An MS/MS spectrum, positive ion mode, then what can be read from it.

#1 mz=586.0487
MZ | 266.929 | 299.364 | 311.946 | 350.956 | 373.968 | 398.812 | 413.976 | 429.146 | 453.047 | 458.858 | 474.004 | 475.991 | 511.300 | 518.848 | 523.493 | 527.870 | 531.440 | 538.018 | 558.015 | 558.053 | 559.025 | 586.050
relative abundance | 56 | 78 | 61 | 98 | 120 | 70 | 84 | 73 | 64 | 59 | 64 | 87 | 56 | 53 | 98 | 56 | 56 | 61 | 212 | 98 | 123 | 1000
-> Mass differences fit CO to 558.053, C2H4 to 558.015. RT = 45 s

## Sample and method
Acquired on: impact
Run details: run type: standard; method: C18 reverse phase, ESI positive, Maxis Impact HD
Dataset: Malawi Legume Study
